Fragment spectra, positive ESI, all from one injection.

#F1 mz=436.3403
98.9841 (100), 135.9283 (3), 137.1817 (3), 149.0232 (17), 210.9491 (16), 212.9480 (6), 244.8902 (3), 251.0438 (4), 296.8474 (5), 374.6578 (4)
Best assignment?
Tentative composition C26H46NO4+. Some main peaks are unassigned, so the spectrum may be mixed. Eluted at 3784 s.

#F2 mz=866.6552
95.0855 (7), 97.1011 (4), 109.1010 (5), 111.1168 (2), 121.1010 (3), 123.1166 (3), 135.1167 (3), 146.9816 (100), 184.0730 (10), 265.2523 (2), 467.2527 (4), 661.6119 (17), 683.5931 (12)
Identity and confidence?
Tentatively the lipid PC 40:1 (C48H94NO8P, [M+Na]+). This scan alone may not settle the call. Confidence 0.69. Eluted at 3786 s.
Assigned peaks: 95.0855 C7H11+ | 109.1010 C8H13+ | 146.9816 C2H5NaO4P+

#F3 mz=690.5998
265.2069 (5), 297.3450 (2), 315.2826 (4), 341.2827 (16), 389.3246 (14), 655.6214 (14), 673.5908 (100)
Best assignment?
Tentative composition C43H80NO5+. Eluted at 3791 s.

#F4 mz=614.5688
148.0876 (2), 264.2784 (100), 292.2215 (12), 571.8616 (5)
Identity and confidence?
Tentative composition C37H76NO5+. This scan alone may not settle the call. Some main peaks are unassigned, so the spectrum may be mixed. Eluted at 3793 s.

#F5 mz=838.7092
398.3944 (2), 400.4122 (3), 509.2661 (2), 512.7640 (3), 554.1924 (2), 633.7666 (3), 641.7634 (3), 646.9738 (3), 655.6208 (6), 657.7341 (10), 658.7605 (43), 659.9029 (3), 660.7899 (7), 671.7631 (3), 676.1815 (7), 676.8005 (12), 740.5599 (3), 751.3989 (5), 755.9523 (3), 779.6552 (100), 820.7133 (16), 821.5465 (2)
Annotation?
Composition C50H96NO8+; not identified further. This scan alone may not settle the call. Eluted at 3794 s.

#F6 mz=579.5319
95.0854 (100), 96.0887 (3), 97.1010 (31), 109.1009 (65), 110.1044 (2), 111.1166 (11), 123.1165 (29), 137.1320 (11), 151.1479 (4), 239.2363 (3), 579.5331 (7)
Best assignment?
Tentative composition C37H71O4+. Eluted at 3794 s.
Assigned peaks: 95.0854 C7H11+ | 97.1010 C7H13+ | 109.1009 C8H13+ | 111.1166 C8H15+ | 123.1165 C9H15+ | 137.1320 C10H17+ | 579.5331 precursor

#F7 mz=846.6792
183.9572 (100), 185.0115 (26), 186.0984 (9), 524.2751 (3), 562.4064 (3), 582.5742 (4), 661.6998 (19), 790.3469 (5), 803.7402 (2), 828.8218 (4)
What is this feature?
Tentative composition C48H95NO8P+. The selected precursor is its M+2 isotope peak. Eluted at 3795 s.

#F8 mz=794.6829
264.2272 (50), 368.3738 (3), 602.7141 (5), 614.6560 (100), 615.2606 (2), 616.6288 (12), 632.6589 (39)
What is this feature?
Tentatively the lipid HexCer 42:1;O2 (C48H93NO8, [M+H-H2O]+). Eluted at 3797 s.

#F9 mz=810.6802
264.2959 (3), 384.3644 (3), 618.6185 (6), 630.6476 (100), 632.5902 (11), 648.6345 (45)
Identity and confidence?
Tentative composition C48H92NO8+. This scan alone may not settle the call. Eluted at 3798 s.

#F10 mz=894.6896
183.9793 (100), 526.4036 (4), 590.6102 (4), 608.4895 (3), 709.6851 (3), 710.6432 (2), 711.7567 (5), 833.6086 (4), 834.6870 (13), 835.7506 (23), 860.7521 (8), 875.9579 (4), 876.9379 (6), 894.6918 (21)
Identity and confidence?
Likely the lipid PC 44:4 (C52H96NO8P, [M+H]+). This scan alone may not settle the call. Confidence 0.84. Eluted at 3799 s.
Assigned peaks: 834.6870 C51H95O6P+• | 894.6918 precursor

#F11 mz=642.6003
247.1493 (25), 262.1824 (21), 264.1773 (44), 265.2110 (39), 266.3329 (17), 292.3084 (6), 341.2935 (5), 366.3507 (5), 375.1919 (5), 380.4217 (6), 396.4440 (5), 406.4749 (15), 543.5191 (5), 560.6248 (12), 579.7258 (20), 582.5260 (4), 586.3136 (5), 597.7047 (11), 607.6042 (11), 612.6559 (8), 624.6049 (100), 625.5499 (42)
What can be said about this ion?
Tentative composition C39H80NO5+. Eluted at 3800 s.

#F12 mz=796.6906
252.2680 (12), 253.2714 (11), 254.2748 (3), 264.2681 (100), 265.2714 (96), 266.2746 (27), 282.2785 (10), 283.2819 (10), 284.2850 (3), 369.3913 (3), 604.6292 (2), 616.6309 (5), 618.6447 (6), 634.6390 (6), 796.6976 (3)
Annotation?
Tentative composition C48H92NO7+. The selected precursor is its M+2 isotope peak. Eluted at 3801 s.

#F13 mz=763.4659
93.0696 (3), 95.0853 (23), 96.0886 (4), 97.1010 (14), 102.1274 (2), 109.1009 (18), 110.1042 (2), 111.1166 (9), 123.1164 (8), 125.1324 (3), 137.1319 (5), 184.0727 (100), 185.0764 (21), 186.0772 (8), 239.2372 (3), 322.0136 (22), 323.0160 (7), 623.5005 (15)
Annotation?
Small ions: 123.1164 C9H15+, 111.1166 C8H15+, 109.1009 C8H13+, 97.1010 C7H13+, 95.0853 C7H11+. Eluted at 3802 s.

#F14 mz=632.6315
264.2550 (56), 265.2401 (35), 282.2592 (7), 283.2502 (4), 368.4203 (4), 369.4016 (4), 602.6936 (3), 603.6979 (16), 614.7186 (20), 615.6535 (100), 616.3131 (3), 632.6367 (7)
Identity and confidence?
Composition C42H82NO2+; not identified further. This scan alone may not settle the call. Some main peaks are unassigned, so the spectrum may be mixed. Eluted at 3803 s.

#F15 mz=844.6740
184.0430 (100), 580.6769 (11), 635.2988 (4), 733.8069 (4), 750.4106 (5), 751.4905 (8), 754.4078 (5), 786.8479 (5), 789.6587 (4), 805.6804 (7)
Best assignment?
Tentative composition C48H95NO8P+. Class: Glycerophospholipids. This scan alone may not settle the call. Confidence 0.89. Eluted at 3806 s.

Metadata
Organism or sample type: Mus musculus
Instrument: LTQ Orbitrap Velos
Preparation in this study: MPLEx chloroform/methanol extraction of homogenized cortex, lipid phase analysed by reversed-phase LC-MS/MS (C18 HSS T3 150 mm column), positive mode, LTQ Orbitrap Velos.
Strain: C57BL/6J
Extract: MPLEx chloroform/methanol, lipid phase
Treatment: mock (PBS)
Time: 4 days
Method: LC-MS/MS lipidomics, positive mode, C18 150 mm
Material: brain cortex
Data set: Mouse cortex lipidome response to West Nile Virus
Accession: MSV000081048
